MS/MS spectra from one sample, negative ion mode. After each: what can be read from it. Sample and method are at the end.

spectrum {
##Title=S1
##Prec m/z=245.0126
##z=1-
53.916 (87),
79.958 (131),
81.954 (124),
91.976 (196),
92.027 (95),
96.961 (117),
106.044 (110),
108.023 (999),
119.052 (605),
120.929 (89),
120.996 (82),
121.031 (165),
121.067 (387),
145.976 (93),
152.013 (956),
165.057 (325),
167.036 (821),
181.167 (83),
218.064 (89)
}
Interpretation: Ion C9H9O6S-, likely [M-H]- of C9H10O6S; structure open. It comes off at 3.3 min. Collision energy 53.
Assigned peaks: m/z 167.036 C8H7O4- loss of CH2O2S | m/z 165.057 C9H9O3- loss of SO3 | m/z 152.013 C7H4O4-• | m/z 120.996 C3H5O3S- loss of C6H4O3 | m/z 108.023 C6H4O2-• | m/z 96.961 HO4S- loss of C9H8O2
Chance of each structure for C9H10O6S [M-H]-: 2-[4-(sulfooxy)phenyl]propanoic acid, CC(C(=O)O)c1ccc(OS(=O)(=O)O)cc1, p=0.23 | 3-(3-Hydroxyphenyl)propionic acid sulfate, O=C(O)CCc1cccc(OS(=O)(=O)O)c1, p=0.08 | other, p=0.69

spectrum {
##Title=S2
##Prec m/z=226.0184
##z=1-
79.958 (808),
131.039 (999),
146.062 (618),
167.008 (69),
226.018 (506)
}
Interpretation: Probably not a sample metabolite as such: calcium adduct ion, CaC11H8NO2-. It comes off at 3.3 min. Collision energy 53.

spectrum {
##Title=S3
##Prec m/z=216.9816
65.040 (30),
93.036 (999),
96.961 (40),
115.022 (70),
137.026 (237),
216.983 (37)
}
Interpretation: Best ion formula, uncertain: C7H5O6S-. It comes off at 3.3 min. Collision energy 53.
Assigned peaks: m/z 216.983 precursor | m/z 137.026 C7H5O3- loss of SO3 | m/z 93.036 C6H5O- loss of CO5S
Chance of each structure for C7H6O6S [M-H]-: 4-Hydroxybenzoic acid sulfate, O=C(O)c1ccc(OS(=O)(=O)O)cc1, p=0.11 | 3-Hydroxybenzoic acid sulfate, O=C(O)c1cccc(OS(=O)(=O)O)c1, p=0.10 | other, p=0.79

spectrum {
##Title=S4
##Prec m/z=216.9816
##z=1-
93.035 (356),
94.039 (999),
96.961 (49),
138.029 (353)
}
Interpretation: Best ion formula, uncertain: C7H5O6S-. Some main peaks are unassigned, so the spectrum may be mixed. It comes off at 3.4 min. Collision energy 53.

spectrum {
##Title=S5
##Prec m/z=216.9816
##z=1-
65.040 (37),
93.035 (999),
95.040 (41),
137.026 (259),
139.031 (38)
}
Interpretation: Best ion formula, uncertain: C7H5O6S-. Likely class: Organic sulfuric acids and derivatives. It comes off at 3.4 min. Collision energy 53.
Assigned peaks: m/z 137.026 C7H5O3- loss of SO3 | m/z 93.035 C6H5O- loss of CO5S
Chance of each structure for C7H6O6S [M-H]-: 4-Hydroxybenzoic acid sulfate, O=C(O)c1ccc(OS(=O)(=O)O)cc1, p=0.11 | 3-Hydroxybenzoic acid sulfate, O=C(O)c1cccc(OS(=O)(=O)O)c1, p=0.10 | other, p=0.79

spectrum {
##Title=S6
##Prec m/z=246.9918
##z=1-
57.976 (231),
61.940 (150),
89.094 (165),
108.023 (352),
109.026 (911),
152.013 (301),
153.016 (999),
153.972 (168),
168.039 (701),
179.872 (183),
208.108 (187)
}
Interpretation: Ion C8H7O7S-, likely [M-H]- of C8H8O7S; structure open. Some main peaks are unassigned, so the spectrum may be mixed. It comes off at 3.4 min. Collision energy 53.

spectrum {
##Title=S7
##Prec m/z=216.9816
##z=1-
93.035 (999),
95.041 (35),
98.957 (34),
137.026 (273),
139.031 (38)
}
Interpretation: Best ion formula, uncertain: C7H5O6S-. Likely class: Organic sulfuric acids and derivatives. It comes off at 3.4 min. Collision energy 53.
Assigned peaks: m/z 137.026 C7H5O3- loss of SO3 | m/z 93.035 C6H5O- loss of CO5S
Chance of each structure for C7H6O6S [M-H]-: 4-Hydroxybenzoic acid sulfate, O=C(O)c1ccc(OS(=O)(=O)O)cc1, p=0.11 | 3-Hydroxybenzoic acid sulfate, O=C(O)c1cccc(OS(=O)(=O)O)c1, p=0.10 | other, p=0.79

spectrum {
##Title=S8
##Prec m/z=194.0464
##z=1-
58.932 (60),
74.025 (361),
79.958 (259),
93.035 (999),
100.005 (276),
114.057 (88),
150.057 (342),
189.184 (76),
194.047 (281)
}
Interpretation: Best ion formula, uncertain: C9H8NO4-. A better scan would help confirm this. It comes off at 3.4 min. Collision energy 53.
Assigned peaks: m/z 194.047 precursor | m/z 150.057 C8H8NO2- loss of CO2 | m/z 100.005 C3H2NO3- loss of C6H6O | m/z 93.035 C6H5O- loss of C3H3NO3 | m/z 74.025 C2H4NO2- loss of C7H4O2

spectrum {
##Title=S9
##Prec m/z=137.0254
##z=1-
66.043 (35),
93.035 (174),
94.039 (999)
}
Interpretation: Mass differences fit CO2 to 93.035. Formula: undetermined. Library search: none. It comes off at 3.4 min. Collision energy 53.

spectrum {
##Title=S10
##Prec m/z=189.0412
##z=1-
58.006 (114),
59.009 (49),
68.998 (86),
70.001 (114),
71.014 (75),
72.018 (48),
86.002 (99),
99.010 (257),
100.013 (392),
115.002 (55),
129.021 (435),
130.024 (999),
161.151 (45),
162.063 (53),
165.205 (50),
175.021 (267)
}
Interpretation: Mass differences fit C2H4O2 to 129.021. Formula: undetermined. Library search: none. It comes off at 3.5 min. Collision energy 53.

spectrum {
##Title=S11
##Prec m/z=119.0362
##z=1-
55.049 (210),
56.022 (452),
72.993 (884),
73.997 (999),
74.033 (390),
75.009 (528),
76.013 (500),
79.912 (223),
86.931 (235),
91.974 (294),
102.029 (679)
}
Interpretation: Formula: undetermined. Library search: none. It comes off at 3.6 min. Collision energy 53.

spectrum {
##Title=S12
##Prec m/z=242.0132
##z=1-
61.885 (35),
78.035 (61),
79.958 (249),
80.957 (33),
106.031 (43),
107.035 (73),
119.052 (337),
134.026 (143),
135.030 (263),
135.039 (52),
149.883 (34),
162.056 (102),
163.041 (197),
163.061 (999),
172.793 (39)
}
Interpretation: Best ion formula, uncertain: C9H8NO5S-. Some main peaks are unassigned, so the spectrum may be mixed. It comes off at 3.6 min. Collision energy 53.

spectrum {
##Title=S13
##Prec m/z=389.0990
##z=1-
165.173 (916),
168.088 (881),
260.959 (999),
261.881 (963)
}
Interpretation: The ion is C18H17N2O8-. This ion alone may not settle the call. Some main peaks are unassigned, so the spectrum may be mixed. It comes off at 3.6 min. Collision energy 53.

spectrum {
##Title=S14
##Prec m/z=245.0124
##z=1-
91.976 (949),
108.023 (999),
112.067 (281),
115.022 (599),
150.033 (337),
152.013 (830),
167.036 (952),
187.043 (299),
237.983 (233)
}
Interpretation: Ion C9H9O6S-, likely [M-H]- of C9H10O6S; structure open. A better scan would help confirm this. It comes off at 3.7 min. Collision energy 53.
Assigned peaks: m/z 167.036 C8H7O4- loss of CH2O2S | m/z 152.013 C7H4O4-• | m/z 150.033 C8H6O3-• | m/z 115.022 C5H7OS- loss of C4H2O5 | m/z 108.023 C6H4O2-•
Chance of each structure for C9H10O6S [M-H]-: COc1cc(C(C)=O)ccc1OS(=O)(=O)O (in silico), p=0.12 | Paeonol sulfate, COc1ccc(C(C)=O)c(OS(=O)(=O)O)c1, p=0.04 | other, p=0.84

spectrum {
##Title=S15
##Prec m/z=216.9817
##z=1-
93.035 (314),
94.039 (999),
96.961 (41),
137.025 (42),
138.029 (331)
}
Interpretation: Best ion formula, uncertain: C7H5O6S-. A better scan would help confirm this. Some main peaks are unassigned, so the spectrum may be mixed. It comes off at 3.8 min. Collision energy 53.

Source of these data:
Species: Rattus norvegicus
Mass spectrometer: Thermo Q Exactive Orbitrap
Sample metadata: health: control (group housed); time: 3 weeks treatment; material: serum; treatment: vehicle (saline); group: Control; chromatography: HILIC; SeQuant ZIC-HILIC (150 x 2.1mm,5um)
Data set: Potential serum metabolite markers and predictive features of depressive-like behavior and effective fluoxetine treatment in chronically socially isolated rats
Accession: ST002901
